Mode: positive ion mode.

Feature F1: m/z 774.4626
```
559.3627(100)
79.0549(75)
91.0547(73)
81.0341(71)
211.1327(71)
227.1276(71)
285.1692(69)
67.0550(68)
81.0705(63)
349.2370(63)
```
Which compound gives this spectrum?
C39H68NO14+; most likely C39H64O14 as [M+NH4]+. No structure assigned. Energy setting: 27.5.

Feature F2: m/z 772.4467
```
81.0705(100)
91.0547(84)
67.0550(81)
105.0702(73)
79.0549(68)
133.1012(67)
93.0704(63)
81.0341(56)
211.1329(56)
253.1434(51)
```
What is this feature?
C39H66NO14+; most likely C39H62O14 as [M+NH4]+. No structure assigned. Energy setting: 27.5.

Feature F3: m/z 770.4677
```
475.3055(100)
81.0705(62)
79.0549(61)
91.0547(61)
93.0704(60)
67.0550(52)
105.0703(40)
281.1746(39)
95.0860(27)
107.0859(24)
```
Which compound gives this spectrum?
Fragments with one fitting formula: 107.0859 C8H11+, 105.0703 C8H9+, 95.0860 C7H11+, 93.0704 C7H9+, 91.0547 C7H7+. No confident formula. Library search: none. Energy setting: 27.5.

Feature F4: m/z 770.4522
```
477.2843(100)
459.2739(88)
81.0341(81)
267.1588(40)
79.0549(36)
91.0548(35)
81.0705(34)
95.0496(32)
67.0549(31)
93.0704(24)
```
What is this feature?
Fragments with one fitting formula: 95.0496 C6H7O+, 93.0704 C7H9+, 91.0548 C7H7+. No confident formula. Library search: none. Energy setting: 27.5.

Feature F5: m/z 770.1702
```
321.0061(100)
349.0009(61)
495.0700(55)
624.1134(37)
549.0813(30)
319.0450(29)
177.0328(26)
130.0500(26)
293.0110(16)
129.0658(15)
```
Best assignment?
Mass differences fit C6H10O4 to 624.1134. Fragments with one fitting formula: 130.0500 C5H8NO3+, 129.0658 C5H9N2O2+. No confident formula. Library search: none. Energy setting: 27.5.

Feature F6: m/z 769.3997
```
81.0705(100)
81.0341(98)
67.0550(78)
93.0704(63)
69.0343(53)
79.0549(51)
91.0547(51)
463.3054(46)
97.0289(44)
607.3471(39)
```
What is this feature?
Mass differences fit C6H10O5 to 607.3471. Fragments with one fitting formula: 97.0289 C5H5O2+, 93.0704 C7H9+, 91.0547 C7H7+. No confident formula. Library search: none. Energy setting: 27.5.

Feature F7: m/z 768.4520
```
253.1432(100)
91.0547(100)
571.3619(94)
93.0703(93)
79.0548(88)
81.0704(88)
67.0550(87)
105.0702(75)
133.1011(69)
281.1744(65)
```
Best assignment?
C40H66NO13+; most likely C40H62O13 as [M+NH4]+. No structure assigned. Energy setting: 27.5.

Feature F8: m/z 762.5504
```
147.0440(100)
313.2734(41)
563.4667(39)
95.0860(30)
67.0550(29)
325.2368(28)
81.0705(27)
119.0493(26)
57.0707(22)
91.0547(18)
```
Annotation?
Fragments with one fitting formula: 95.0860 C7H11+, 91.0547 C7H7+. No confident formula. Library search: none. Energy setting: 27.5.

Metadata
Species named by the depositors: Morella rubra
Acquired on: Q Exactive
Title: Reference metabolome of Morella rubra, several tissues, redundant spectra removed
